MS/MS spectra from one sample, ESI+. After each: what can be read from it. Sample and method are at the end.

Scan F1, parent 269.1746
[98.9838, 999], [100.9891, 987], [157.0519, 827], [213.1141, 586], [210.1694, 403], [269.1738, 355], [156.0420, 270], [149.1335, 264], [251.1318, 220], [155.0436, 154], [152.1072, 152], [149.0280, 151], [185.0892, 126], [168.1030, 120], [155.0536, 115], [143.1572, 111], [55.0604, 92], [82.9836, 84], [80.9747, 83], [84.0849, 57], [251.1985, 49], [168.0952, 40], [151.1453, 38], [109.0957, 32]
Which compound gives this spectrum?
By mass alone: 149.1335 C11H17+. No formula scored well. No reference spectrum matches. Retention 1.2 min.

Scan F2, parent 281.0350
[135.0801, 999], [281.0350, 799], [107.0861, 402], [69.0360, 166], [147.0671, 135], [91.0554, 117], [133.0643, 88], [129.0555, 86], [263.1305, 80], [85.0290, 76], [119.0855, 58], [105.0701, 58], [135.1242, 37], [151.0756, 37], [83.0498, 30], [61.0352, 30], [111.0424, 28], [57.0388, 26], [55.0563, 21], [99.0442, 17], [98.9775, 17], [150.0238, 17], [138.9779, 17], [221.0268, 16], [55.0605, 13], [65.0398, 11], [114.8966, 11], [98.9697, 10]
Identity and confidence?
By mass alone: 129.0555 C6H9O3+, 85.0290 C4H5O2+. Candidate ion formulas, none certain: C8H14N2O5PS+ 0.08. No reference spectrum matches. Retention 0.4 min.

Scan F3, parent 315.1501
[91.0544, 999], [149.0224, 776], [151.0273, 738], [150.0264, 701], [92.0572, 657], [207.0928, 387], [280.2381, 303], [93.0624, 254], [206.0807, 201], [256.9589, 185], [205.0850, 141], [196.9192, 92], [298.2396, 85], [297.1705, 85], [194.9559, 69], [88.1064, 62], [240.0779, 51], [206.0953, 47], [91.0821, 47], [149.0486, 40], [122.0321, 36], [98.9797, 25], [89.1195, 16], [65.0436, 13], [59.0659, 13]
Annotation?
Best ion formula, uncertain: C19H21O4+. What was isolated is the M+2 isotope of that ion. Retention 1.0 min.

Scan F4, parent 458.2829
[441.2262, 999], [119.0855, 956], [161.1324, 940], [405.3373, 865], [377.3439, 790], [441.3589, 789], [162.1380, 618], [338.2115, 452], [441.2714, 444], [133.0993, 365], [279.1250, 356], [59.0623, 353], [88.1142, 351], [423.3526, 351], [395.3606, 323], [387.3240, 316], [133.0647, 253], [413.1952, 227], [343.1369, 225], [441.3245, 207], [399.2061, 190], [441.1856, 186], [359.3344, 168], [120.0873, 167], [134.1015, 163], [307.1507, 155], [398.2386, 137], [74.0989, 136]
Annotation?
By mass alone: 161.1324 C12H17+, 119.0855 C9H11+. No formula scored well. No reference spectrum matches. Retention 1.0 min.

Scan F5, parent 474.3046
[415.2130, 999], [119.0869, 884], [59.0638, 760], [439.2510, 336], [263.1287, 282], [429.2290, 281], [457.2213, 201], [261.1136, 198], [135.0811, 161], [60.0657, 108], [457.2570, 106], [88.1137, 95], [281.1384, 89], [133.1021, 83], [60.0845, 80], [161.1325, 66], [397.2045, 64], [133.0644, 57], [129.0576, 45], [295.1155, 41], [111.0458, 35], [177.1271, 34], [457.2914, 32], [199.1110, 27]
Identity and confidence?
Best ion formula, uncertain: C22H45NNaO8+. This ion alone may not settle the call. Retention 0.8 min.

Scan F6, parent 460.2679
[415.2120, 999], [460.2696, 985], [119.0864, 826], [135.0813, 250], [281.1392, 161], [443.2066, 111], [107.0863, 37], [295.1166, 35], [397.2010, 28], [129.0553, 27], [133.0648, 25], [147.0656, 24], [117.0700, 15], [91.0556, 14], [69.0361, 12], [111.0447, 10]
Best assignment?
Best ion formula, uncertain: C26H38NO6+. Estimated probability 0.59. Retention 0.7 min.
Peak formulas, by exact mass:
460.2696 precursor
415.2120 C24H31O6+ (C2H7N lost)
281.1392 C15H21O5+ (C11H17NO lost)
135.0813 C9H11O+
119.0864 C9H11+

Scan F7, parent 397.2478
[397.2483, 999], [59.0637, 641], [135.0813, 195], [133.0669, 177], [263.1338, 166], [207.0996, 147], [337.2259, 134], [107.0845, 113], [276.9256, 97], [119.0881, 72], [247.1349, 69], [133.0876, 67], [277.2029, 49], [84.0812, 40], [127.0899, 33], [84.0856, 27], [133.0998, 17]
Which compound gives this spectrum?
By mass alone: 135.0813 C9H11O+, 84.0812 C5H10N+. No formula scored well. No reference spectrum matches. Retention 1.5 min.

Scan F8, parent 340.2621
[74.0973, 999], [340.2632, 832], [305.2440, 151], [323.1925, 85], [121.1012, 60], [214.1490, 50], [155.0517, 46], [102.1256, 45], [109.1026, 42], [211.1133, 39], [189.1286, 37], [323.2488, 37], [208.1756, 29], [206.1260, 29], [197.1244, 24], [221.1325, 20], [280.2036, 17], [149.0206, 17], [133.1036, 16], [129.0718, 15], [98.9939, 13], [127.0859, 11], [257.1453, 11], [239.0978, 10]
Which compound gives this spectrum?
By mass alone: 121.1012 C9H13+, 74.0973 C4H12N+. Candidate ion formulas, none certain: C23H34NO+ 0.35. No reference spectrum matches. Retention 1.1 min.

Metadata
Organism or sample type: Homo sapiens
Material: plasma
Method: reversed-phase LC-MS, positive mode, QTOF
Clinical group: healthy control
Treatment: peak exercise
Dataset: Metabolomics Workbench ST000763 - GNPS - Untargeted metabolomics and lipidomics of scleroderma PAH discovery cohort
